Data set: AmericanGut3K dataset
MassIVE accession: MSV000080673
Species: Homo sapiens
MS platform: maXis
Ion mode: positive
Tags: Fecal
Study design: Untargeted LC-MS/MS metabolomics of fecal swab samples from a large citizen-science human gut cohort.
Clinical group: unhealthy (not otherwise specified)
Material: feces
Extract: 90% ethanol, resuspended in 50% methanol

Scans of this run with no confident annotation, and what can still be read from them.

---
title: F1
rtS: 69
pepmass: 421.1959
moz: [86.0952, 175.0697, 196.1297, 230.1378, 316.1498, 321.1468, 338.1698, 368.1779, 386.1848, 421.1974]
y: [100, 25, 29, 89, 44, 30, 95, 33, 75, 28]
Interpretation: Small ions: 86.0952 C5H12N+. Possible markers: 86.0952 (leucine or isoleucine immonium). No confident formula. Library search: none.

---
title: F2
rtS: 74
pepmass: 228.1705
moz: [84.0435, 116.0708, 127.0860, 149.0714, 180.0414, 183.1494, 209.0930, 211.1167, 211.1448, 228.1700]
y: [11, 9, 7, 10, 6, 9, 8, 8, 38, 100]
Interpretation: Tentative composition C11H22N3O2+.

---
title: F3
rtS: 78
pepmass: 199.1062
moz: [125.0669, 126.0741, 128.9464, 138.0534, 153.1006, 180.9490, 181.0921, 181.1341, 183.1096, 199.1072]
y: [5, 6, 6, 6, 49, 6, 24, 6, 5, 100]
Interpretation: Losses from the precursor: CH2O2 to 153.1006. No confident formula. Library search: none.

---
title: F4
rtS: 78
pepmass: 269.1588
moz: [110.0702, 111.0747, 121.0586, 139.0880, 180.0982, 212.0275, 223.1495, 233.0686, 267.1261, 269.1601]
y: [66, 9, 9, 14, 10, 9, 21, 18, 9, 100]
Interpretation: Small ions: 110.0702 C5H8N3+. Possible markers: 110.0702 (histidine immonium). No confident formula. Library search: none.

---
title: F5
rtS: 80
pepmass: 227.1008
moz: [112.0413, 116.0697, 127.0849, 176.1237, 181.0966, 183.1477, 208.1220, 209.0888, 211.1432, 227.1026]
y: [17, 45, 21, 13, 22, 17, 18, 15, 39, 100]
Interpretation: Losses from the precursor: H2O to 209.0888. Small ions: 116.0697 C5H10NO2+. No confident formula. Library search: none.

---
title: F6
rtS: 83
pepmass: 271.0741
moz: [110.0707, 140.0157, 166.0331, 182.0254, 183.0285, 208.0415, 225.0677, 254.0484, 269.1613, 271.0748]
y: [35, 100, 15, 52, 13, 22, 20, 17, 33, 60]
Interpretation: Losses from the precursor: CH2O2 to 225.0677. No confident formula. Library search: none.

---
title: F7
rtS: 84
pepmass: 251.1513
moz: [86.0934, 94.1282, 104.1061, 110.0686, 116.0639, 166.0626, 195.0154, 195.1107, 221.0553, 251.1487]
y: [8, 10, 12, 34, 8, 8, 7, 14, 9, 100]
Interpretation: Tentative composition C12H19N4O2+. This scan alone may not settle the call.

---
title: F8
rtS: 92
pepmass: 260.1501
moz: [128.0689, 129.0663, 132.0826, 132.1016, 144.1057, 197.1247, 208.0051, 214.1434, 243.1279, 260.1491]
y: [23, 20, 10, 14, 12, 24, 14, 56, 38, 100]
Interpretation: The ion is C12H22NO5+. This scan alone may not settle the call.

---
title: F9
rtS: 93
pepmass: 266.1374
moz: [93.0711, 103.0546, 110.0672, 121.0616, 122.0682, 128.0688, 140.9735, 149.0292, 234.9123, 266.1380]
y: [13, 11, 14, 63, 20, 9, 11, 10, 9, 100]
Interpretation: Tentative composition C14H20NO4+. This scan alone may not settle the call.

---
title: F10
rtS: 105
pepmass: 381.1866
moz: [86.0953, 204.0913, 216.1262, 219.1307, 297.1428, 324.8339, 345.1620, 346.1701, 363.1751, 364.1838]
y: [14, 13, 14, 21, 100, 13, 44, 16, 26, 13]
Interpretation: Losses from the precursor: H2O to 363.1751. Small ions: 86.0953 C5H12N+. No confident formula. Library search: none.

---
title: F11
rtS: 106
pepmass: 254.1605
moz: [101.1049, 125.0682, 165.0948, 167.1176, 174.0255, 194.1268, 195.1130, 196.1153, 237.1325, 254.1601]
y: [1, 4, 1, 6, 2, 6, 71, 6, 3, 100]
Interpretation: The ion is C11H20N5O2+. This scan alone may not settle the call.

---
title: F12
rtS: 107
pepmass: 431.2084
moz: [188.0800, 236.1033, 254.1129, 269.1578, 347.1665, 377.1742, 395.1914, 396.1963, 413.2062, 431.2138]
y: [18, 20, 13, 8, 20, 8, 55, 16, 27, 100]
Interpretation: Losses from the precursor: 3 H2O to 377.1742. No confident formula. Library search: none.

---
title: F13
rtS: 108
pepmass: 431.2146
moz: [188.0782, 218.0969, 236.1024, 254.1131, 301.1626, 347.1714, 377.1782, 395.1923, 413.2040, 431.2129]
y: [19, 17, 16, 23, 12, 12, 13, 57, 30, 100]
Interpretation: Losses from the precursor: 2 H2O to 395.1923. Ranked ion formulas (unconfirmed): C21H32N2NaO6+ (score 0.17, explains 75%). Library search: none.

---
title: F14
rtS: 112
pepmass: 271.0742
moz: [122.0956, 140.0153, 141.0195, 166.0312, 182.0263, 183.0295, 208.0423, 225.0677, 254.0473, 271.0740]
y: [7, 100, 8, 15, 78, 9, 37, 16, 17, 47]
annotation: ["C8H12N+ (loss of C3H3NO4S)", "C6H6NOS+ (loss of C5H9NO3)", null, "C8H8NOS+ (loss of C3H7NO3)", "C8H8NO2S+ (loss of C3H7NO2)", null, "C10H10NO2S+ (loss of CH5NO2)", "C10H13N2O2S+ (loss of CH2O2)", "C11H12NO4S+ (loss of NH3)", "C11H15N2O4S+ (precursor)"]
Interpretation: [M+H]+ of C11H14N2O4S, probably 3-(Cystein-S-yl)paracetamol, CC(=O)Nc1ccc(O)c(SCC(N)C(=O)O)c1. Likely class: Carboxylic acids and derivatives. Estimated probability 0.76.
Possible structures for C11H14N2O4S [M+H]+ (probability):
3-(Cystein-S-yl)paracetamol, CC(=O)Nc1ccc(O)c(SCC(N)C(=O)O)c1 (0.76)
none of these (0.24)

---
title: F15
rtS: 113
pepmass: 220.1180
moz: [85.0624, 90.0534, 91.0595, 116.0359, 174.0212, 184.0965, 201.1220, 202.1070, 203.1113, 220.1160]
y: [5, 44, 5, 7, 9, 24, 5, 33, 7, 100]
annotation: [null, "C3H8NO2+ (loss of C6H10O3)", null, null, null, "C9H14NO3+ (loss of 2 H2O)", null, "C9H16NO4+ (loss of H2O)", null, "C9H18NO5+ (precursor)"]
Interpretation: [M+H]+ of C9H17NO5, probably pantothenic acid, CC(C)(CO)C(O)C(=O)NCCC(=O)O. Likely class: Organooxygen compounds. This scan alone may not settle the call. Estimated probability 0.86.
Possible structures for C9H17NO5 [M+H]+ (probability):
pantothenic acid, CC(C)(CO)C(O)C(=O)NCCC(=O)O (0.86)
none of these (0.14)

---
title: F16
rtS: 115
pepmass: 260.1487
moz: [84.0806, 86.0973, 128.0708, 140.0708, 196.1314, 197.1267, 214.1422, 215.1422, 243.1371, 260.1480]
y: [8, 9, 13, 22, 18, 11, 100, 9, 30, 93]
annotation: ["C5H10N+ (loss of C7H12O5)", null, "C6H10NO2+ (loss of C6H12O3)", null, "C11H18NO2+ (loss of CH2O2 + H2O)", null, "C11H20NO3+ (loss of CH2O2)", null, null, null]
Interpretation: Likely formula C12H21NO5 ([M+H]+, ion C12H22NO5+). This scan alone may not settle the call. Estimated probability 0.74.

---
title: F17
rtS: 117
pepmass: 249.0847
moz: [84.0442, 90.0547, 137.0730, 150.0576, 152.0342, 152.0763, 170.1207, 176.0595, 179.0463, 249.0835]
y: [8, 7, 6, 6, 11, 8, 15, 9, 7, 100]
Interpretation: The ion is C10H14N2NaO4+. Another ion of the same compound would help confirm this.

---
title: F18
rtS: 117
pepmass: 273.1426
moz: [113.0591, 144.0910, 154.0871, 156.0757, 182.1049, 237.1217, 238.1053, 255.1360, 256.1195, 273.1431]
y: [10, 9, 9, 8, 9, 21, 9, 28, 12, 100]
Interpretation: Tentative composition C12H21N2O5+. This scan alone may not settle the call.

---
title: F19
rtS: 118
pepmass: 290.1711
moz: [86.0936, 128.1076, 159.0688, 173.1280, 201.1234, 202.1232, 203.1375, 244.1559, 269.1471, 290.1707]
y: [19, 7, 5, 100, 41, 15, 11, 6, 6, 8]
annotation: [null, null, null, "C8H17N2O2+ (loss of C4H7NO3)", null, null, "C9H19N2O3+ (loss of C3H5NO2)", null, null, "C12H24N3O5+ (precursor)"]
Interpretation: Likely formula C12H23N3O5 ([M+H]+, ion C12H24N3O5+). Estimated probability 0.86.
Possible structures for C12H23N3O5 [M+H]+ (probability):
Thr-Val-Ala, CC(NC(=O)C(NC(=O)C(N)C(C)O)C(C)C)C(=O)O (0.13)
Ser-Leu-Ala, CC(C)CC(NC(=O)C(N)CO)C(=O)NC(C)C(=O)O (0.12)
COC(=O)CNC(=O)C(CC(C)C)NC(=O)C(N)CO (in silico) (0.05)
none of these (0.70)

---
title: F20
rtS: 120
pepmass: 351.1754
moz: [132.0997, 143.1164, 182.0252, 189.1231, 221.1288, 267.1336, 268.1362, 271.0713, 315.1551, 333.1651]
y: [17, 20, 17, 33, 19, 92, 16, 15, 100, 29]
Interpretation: Tentative composition C14H27N2O8+. This scan alone may not settle the call.

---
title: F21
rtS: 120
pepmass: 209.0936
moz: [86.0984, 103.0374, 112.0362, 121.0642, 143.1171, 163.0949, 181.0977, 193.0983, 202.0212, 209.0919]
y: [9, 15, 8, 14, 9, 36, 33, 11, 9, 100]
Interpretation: Losses from the precursor: CO to 181.0977. Small ions: 143.1171 C7H15N2O+, 121.0642 C8H9O+. No confident formula. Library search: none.

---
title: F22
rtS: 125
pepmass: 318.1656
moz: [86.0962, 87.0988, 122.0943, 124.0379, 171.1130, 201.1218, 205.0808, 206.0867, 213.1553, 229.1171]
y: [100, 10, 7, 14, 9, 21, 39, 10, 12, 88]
annotation: ["C5H12N+", null, null, "C6H6NO2+ (loss of C7H18N2O4)", null, "C9H17N2O3+ (loss of C4H7NO3)", "C7H13N2O5+ (loss of C6H11NO)", null, null, "C10H17N2O4+ (loss of C3H7NO2)"]
Interpretation: Likely formula C13H23N3O6 ([M+H]+, ion C13H24N3O6+). Estimated probability 0.77.
Possible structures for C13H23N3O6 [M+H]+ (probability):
Leu-Asp-Ala, CC(C)CC(N)C(=O)NC(CC(=O)O)C(=O)NC(C)C(=O)O (0.22)
Ile-Asp-Ala, CCC(C)C(N)C(=O)NC(CC(=O)O)C(=O)NC(C)C(=O)O (0.08)
Leu-Ala-Asp, CC(C)CC(N)C(=O)NC(C)C(=O)NC(CC(=O)O)C(=O)O (0.08)
Ile-Ala-Asp, CCC(C)C(N)C(=O)NC(C)C(=O)NC(CC(=O)O)C(=O)O (0.06)
none of these (0.56)

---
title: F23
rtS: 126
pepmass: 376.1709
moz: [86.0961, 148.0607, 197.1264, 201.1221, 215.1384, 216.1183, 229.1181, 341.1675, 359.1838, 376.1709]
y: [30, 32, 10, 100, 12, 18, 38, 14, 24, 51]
annotation: ["C5H12N+", null, "C10H17N2O2+ (loss of C5H9NO6)", "C9H17N2O3+ (loss of C6H9NO5)", "C10H19N2O3+ (loss of C5H7NO5)", null, null, null, null, "C15H26N3O8+ (precursor)"]
Interpretation: Likely formula C15H25N3O8 ([M+H]+, ion C15H26N3O8+). Estimated probability 0.76.
Possible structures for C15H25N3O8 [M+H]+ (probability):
Asp-Ile-Glu, CCC(C)C(NC(=O)C(N)CC(=O)O)C(=O)NC(CCC(=O)O)C(=O)O (0.15)
Asp-Leu-Glu, CC(C)CC(NC(=O)C(N)CC(=O)O)C(=O)NC(CCC(=O)O)C(=O)O (0.14)
none of these (0.71)

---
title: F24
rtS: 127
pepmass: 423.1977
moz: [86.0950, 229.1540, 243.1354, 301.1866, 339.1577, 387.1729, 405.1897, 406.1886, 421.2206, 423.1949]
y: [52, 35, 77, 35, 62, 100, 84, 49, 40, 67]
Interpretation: No confident formula. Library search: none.

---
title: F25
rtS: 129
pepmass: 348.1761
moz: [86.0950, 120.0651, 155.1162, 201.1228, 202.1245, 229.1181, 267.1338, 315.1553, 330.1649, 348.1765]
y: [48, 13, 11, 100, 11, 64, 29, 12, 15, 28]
annotation: ["C5H12N+", "C4H10NO3+", "C8H15N2O+ (loss of C6H11NO6)", "C9H17N2O3+ (loss of C5H9NO4)", null, null, null, null, "C14H24N3O6+ (loss of H2O)", "C14H26N3O7+ (precursor)"]
Interpretation: Tentative composition C14H26N3O7+. This scan alone may not settle the call. Estimated probability 0.74.
Possible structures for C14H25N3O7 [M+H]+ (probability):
Ile-Asp-Thr, CCC(C)C(N)C(=O)NC(CC(=O)O)C(=O)NC(C(=O)O)C(C)O (0.10)
Asp-Leu-Thr, CC(C)CC(NC(=O)C(N)CC(=O)O)C(=O)NC(C(=O)O)C(C)O (0.05)
Leu-Asp-Thr, CC(C)CC(N)C(=O)NC(CC(=O)O)C(=O)NC(C(=O)O)C(C)O (0.04)
Asp-Ile-Thr, CCC(C)C(NC(=O)C(N)CC(=O)O)C(=O)NC(C(=O)O)C(C)O (0.04)
none of these (0.77)

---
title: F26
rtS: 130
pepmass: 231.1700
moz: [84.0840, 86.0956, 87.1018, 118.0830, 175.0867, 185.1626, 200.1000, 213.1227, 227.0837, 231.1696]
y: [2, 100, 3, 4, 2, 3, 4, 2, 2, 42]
annotation: [null, "C5H12N+ (loss of C6H11NO3)", null, null, null, null, null, null, null, "C11H23N2O3+ (precursor)"]
Interpretation: Likely formula C11H22N2O3 ([M+H]+, ion C11H23N2O3+). This scan alone may not settle the call. Estimated probability 0.92.
Possible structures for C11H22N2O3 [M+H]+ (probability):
CCCCNCC(=O)NC(C(=O)O)C(C)C (0.30)
H-Ile-Val-OH, CCC(C)C(N)C(=O)NC(C(=O)O)C(C)C (0.03)
Valylleucine, CC(C)CC(NC(=O)C(N)C(C)C)C(=O)O (0.03)
none of these (0.64)

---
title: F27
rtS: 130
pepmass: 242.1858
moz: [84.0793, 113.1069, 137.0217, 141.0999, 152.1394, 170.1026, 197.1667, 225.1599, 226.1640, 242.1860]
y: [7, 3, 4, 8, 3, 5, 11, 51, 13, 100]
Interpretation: The ion is C12H24N3O2+. This scan alone may not settle the call.

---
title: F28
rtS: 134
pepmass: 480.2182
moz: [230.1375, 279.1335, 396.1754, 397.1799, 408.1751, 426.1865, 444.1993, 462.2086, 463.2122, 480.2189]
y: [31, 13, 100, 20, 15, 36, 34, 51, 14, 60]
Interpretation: No confident formula. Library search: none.

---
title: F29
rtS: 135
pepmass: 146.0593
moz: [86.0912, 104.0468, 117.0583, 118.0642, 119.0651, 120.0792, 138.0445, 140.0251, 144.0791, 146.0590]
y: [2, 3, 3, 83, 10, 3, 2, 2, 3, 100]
annotation: [null, null, null, "C8H8N+ (loss of CO)", null, null, null, null, null, "C9H8NO+ (precursor)"]
Interpretation: The ion is C9H8NO+. This scan alone may not settle the call. Estimated probability 0.95.

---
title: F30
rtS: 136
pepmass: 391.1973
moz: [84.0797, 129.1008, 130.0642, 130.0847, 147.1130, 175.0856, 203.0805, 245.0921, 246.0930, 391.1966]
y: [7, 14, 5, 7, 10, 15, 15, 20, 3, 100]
annotation: ["C5H10N+", "C6H13N2O+", "C9H8N+", "C6H12NO2+", null, "C10H11N2O+", "C11H11N2O2+ (loss of C8H16N2O3)", null, null, null]
Interpretation: Likely formula C19H26N4O5 ([M+H]+, ion C19H27N4O5+). Estimated probability 0.97.
Possible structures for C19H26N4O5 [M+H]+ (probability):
NCCCCC(NC(=O)CC1NC(=O)C(Cc2ccccc2)NC1=O)C(=O)O (in silico) (0.19)
none of these (0.81)
